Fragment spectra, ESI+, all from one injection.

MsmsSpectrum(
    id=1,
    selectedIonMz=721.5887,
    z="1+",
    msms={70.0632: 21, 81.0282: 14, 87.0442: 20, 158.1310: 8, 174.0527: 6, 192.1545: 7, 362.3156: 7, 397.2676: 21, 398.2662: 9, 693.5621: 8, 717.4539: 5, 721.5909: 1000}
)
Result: Losses from the precursor: C2H4 to 693.5621. Fragments with one fitting formula: 87.0442 C4H7O2+. No formula scored well. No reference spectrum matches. Eluted at 3.7 min.

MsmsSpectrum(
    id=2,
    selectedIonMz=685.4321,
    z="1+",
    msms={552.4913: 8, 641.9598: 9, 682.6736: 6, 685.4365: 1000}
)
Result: Composition C42H63NaO4P+; not identified further. Another ion of the same compound would help confirm this. Eluted at 3.8 min.

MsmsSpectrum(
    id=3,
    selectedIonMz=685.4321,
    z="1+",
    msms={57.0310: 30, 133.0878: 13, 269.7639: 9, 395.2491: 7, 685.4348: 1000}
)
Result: Composition C42H63NaO4P+; not identified further. Another ion of the same compound would help confirm this. Eluted at 3.9 min.

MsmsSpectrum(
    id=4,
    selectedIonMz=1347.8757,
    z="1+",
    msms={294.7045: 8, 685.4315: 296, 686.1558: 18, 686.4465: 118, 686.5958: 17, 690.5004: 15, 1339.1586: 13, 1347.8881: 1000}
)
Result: Composition C84H126NaO8P2+; not identified further. Another ion of the same compound would help confirm this. Eluted at 3.8 min.

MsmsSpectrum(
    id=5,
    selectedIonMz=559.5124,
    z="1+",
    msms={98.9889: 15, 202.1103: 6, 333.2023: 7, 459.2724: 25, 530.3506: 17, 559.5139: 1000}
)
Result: Composition C34H68N2NaO2+; not identified further. Another ion of the same compound would help confirm this. Eluted at 4.0 min.

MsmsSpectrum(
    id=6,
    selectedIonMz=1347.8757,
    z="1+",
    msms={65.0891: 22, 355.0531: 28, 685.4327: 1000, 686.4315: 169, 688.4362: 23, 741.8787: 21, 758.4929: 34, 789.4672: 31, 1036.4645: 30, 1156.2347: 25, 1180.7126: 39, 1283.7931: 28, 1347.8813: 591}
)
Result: Composition C84H126NaO8P2+; not identified further. Another ion of the same compound would help confirm this. Much of the strong signal is not assigned to this ion. Eluted at 3.9 min.

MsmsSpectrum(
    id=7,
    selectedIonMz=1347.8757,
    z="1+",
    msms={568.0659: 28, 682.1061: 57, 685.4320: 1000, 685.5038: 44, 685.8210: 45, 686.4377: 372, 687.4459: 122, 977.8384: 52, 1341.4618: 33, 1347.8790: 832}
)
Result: Composition C84H126NaO8P2+; not identified further. Another ion of the same compound would help confirm this. Much of the strong signal is not assigned to this ion. Eluted at 3.8 min.

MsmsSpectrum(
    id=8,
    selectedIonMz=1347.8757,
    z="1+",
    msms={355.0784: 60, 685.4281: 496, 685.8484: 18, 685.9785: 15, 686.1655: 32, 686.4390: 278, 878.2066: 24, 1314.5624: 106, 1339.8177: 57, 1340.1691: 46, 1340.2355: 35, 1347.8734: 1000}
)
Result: Composition C84H126NaO8P2+; not identified further. Another ion of the same compound would help confirm this. Eluted at 3.9 min.

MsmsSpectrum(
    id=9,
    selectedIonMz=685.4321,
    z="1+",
    msms={57.0685: (43, "C4H9+ (piece *C(C)(C)C)"), 69.0710: (36, "C5H9+"), 73.0284: 28, 109.1014: (30, "C8H13+"), 169.0439: 22, 447.2954: (11, "C25H45NaO3P+"), 679.7404: 9, 685.4322: (1000, "C42H63NaO4P+ precursor")}
)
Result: [M+Na]+ of C42H63O4P, probably Tris(2,4-di-tert-butylphenyl)phosphate, CC(C)(C)c1ccc(OP(=O)(Oc2ccc(C(C)(C)C)cc2C(C)(C)C)Oc2ccc(C(C)(C)C)cc2C(C)(C)C)c(C(C)(C)C)c1. Likely class: Organic phosphoric acids and derivatives. Another ion of the same compound would help confirm this. (p = 0.78). Eluted at 3.9 min.

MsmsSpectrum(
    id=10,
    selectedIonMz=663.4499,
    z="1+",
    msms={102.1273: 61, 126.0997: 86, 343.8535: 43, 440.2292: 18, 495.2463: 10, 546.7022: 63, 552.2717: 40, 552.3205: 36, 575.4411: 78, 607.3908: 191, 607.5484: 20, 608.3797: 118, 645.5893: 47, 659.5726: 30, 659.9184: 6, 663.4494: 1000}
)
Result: Composition C42H64O4P+; not identified further. A better scan would help confirm this. Eluted at 4.0 min.

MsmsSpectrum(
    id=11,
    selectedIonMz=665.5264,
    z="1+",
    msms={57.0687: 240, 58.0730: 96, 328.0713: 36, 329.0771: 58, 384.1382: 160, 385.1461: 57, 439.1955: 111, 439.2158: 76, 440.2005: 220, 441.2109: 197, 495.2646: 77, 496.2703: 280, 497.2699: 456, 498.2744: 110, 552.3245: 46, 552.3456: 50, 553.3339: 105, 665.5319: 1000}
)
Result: Fragments with one fitting formula: 57.0687 C4H9+. No formula scored well. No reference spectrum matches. Eluted at 3.7 min.

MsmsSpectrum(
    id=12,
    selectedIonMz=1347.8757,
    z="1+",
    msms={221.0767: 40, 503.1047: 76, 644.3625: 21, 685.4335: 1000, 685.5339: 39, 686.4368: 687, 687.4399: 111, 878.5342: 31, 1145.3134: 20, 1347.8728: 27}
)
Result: Composition C84H126NaO8P2+; not identified further. Another ion of the same compound would help confirm this. Much of the strong signal is not assigned to this ion. Eluted at 3.9 min.

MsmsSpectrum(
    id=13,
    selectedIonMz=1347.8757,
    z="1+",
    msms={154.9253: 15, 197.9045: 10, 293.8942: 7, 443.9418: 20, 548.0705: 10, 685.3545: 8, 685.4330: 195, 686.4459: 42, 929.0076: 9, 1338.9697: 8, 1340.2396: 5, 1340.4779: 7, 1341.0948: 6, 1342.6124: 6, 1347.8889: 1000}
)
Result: Composition C84H126NaO8P2+; not identified further. Another ion of the same compound would help confirm this. Eluted at 3.8 min.

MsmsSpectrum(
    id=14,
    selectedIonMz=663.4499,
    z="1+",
    msms={226.9485: 11, 251.0467: 13, 327.0764: 10, 383.1358: (21, "C22H24O4P+"), 439.2051: (15, "C26H32O4P+"), 495.2705: 49, 496.2541: 8, 551.3297: (49, "C34H48O4P+"), 551.9956: 7, 552.3213: 26, 607.3905: (123, "C38H56O4P+"), 608.3875: 55, 608.6440: 6, 609.4062: (15, "C38H58O4P+"), 660.2743: 12, 660.5409: 7, 663.4553: (1000, "C42H64O4P+ precursor")}
)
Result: [M+H]+ of C42H63O4P, probably Tris(2,4-di-tert-butylphenyl)phosphate, CC(C)(C)c1ccc(OP(=O)(Oc2ccc(C(C)(C)C)cc2C(C)(C)C)Oc2ccc(C(C)(C)C)cc2C(C)(C)C)c(C(C)(C)C)c1. (p = 0.85). Eluted at 3.9 min.
Ranked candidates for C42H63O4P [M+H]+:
  Tris(2,4-di-tert-butylphenyl)phosphate, CC(C)(C)c1ccc(OP(=O)(Oc2ccc(C(C)(C)C)cc2C(C)(C)C)Oc2ccc(C(C)(C)C)cc2C(C)(C)C)c(C(C)(C)C)c1 85%
  other 15%

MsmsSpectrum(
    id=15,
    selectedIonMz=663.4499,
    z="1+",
    msms={309.2713: 15, 332.6918: 9, 336.0806: 7, 439.1998: (10, "C26H32O4P+"), 440.2014: 8, 495.2647: (26, "C30H40O4P+"), 496.2730: 22, 551.3346: 46, 552.3465: 9, 553.3205: 10, 607.3886: (146, "C38H56O4P+"), 608.3953: 79, 609.3456: 5, 609.3887: 12, 663.4501: (1000, "C42H64O4P+ precursor")}
)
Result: [M+H]+ of C42H63O4P, probably Tris(2,4-di-tert-butylphenyl)phosphate, CC(C)(C)c1ccc(OP(=O)(Oc2ccc(C(C)(C)C)cc2C(C)(C)C)Oc2ccc(C(C)(C)C)cc2C(C)(C)C)c(C(C)(C)C)c1. (p = 0.86). Eluted at 3.9 min.
Ranked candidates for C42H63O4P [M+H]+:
  Tris(2,4-di-tert-butylphenyl)phosphate, CC(C)(C)c1ccc(OP(=O)(Oc2ccc(C(C)(C)C)cc2C(C)(C)C)Oc2ccc(C(C)(C)C)cc2C(C)(C)C)c(C(C)(C)C)c1 86%
  other 14%

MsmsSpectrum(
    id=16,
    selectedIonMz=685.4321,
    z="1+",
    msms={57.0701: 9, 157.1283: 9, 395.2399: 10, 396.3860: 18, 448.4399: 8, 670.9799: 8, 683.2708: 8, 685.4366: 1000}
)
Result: Composition C42H63NaO4P+; not identified further. Another ion of the same compound would help confirm this. Eluted at 3.9 min.

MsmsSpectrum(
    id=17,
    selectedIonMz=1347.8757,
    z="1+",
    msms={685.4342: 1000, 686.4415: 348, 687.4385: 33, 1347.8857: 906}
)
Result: Composition C84H126NaO8P2+; not identified further. Another ion of the same compound would help confirm this. Much of the strong signal is not assigned to this ion. Eluted at 3.8 min.

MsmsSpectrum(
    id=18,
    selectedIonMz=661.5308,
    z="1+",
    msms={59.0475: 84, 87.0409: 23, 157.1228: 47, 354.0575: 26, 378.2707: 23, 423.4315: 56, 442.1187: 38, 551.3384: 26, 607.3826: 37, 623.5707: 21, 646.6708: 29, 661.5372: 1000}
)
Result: Tentative composition C39H74NaO6+. A better scan would help confirm this. Eluted at 3.7 min.

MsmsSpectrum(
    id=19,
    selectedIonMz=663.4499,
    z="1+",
    msms={439.2051: (14, "C26H32O4P+"), 495.2615: (33, "C30H40O4P+"), 496.2576: 10, 551.3286: (44, "C34H48O4P+"), 552.3459: 21, 568.3390: 6, 607.3941: (113, "C38H56O4P+"), 608.3902: 53, 608.4407: 9, 609.3941: 18, 663.4570: (1000, "C42H64O4P+ precursor")}
)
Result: [M+H]+ of C42H63O4P, probably Tris(2,4-di-tert-butylphenyl)phosphate, CC(C)(C)c1ccc(OP(=O)(Oc2ccc(C(C)(C)C)cc2C(C)(C)C)Oc2ccc(C(C)(C)C)cc2C(C)(C)C)c(C(C)(C)C)c1. (p = 0.89). Eluted at 3.8 min.
Ranked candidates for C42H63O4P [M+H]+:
  Tris(2,4-di-tert-butylphenyl)phosphate, CC(C)(C)c1ccc(OP(=O)(Oc2ccc(C(C)(C)C)cc2C(C)(C)C)Oc2ccc(C(C)(C)C)cc2C(C)(C)C)c(C(C)(C)C)c1 89%
  other 11%

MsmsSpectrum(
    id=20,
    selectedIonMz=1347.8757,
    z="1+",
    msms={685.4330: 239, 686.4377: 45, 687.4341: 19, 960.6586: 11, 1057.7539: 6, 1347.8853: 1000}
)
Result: Composition C84H126NaO8P2+; not identified further. Another ion of the same compound would help confirm this. Eluted at 3.8 min.

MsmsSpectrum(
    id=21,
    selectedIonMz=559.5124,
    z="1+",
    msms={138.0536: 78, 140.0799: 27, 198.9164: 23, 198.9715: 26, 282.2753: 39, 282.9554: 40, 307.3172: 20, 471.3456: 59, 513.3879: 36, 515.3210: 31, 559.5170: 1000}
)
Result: Composition C34H68N2NaO2+; not identified further. Another ion of the same compound would help confirm this. Eluted at 4.0 min.

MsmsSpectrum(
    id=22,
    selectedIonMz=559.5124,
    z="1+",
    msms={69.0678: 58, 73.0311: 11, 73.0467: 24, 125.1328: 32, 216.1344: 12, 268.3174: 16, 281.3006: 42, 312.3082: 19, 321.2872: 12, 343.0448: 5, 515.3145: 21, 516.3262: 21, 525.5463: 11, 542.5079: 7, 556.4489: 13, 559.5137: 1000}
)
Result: Composition C34H68N2NaO2+; not identified further. Another ion of the same compound would help confirm this. Eluted at 3.9 min.

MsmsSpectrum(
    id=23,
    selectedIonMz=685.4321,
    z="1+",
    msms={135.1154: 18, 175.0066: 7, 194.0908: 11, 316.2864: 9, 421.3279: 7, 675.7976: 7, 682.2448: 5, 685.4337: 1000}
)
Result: Composition C42H63NaO4P+; not identified further. Another ion of the same compound would help confirm this. Eluted at 3.9 min.

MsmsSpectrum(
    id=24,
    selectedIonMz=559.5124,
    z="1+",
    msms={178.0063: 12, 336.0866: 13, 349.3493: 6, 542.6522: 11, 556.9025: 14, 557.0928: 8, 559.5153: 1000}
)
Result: Composition C34H68N2NaO2+; not identified further. Another ion of the same compound would help confirm this. Eluted at 4.0 min.

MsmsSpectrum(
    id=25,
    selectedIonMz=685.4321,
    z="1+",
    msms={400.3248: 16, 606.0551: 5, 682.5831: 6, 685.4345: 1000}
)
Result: [M+Na]+ of C42H63O4P, probably Tris(2,4-di-tert-butylphenyl)phosphate, CC(C)(C)c1ccc(OP(=O)(Oc2ccc(C(C)(C)C)cc2C(C)(C)C)Oc2ccc(C(C)(C)C)cc2C(C)(C)C)c(C(C)(C)C)c1. Another ion of the same compound would help confirm this. (p = 0.80). Eluted at 3.9 min.

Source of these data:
Sample origin: Antarctic bacteria
MS platform: Agilent QTOF
Study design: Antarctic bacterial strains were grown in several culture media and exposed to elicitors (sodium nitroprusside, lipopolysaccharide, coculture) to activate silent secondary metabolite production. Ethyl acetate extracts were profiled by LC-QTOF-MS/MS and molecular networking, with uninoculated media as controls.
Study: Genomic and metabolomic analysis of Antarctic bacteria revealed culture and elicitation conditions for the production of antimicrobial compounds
